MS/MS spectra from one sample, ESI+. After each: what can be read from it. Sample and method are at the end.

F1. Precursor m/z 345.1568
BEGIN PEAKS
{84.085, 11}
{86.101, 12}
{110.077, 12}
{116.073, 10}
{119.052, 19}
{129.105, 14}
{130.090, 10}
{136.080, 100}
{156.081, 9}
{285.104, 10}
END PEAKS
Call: Tentative composition C16H25O8+. This spectrum alone may not be enough to confirm it. Much of the strong signal is not assigned to this ion. Retention 2.5 min.

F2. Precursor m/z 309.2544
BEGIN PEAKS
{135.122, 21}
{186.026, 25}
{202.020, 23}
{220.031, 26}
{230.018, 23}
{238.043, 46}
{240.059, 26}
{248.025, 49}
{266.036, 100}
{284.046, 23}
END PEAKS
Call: Not annotated. Retention 6.3 min.

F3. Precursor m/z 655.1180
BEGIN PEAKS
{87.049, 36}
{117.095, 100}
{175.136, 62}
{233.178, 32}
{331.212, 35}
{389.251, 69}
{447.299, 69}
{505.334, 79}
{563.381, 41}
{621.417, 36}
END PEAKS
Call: Unassigned. Retention 8.8 min.

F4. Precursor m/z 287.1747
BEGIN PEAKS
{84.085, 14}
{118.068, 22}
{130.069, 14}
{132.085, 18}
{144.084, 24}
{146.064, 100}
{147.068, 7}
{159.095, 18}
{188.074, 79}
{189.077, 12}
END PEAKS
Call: C17H23N2O2+; most likely C17H22N2O2 as [M+H]+. No structure assigned. Much of the strong signal is not assigned to this ion. Retention 1.4 min.

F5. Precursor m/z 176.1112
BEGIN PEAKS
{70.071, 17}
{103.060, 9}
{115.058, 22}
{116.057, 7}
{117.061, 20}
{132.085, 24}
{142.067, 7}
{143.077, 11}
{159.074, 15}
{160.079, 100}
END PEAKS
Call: Tentative composition C8H18NOS+. Retention 0.8 min.
Annotated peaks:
- 115.058 C6H11S+ (loss of C2H7NO)
- 132.085 C6H14NS+ (loss of C2H4O)
- 160.079 C7H14NOS+ (loss of CH4)

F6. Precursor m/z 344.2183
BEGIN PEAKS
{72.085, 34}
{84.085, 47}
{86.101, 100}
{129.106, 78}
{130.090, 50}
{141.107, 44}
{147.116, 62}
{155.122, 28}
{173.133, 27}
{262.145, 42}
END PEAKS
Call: Unknown. Retention 2.8 min.

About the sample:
Organism: Mus musculus
Acquired on: impact
Preparation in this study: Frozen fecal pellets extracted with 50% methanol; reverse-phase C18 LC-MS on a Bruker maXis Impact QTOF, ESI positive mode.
This injection: extract: 50% methanol; treatment: Trypanosoma cruzi infection (CL+Luc); latitude and longitude as deposited: 32.84 N, 117.26 W; method: LC-MS C18 positive ESI, maXis Impact; material: feces; infection phase: post; time: day 35 post-infection; health: Chagas disease (infected)
Tags: Chagas, fecal, Trypanosoma cruzi
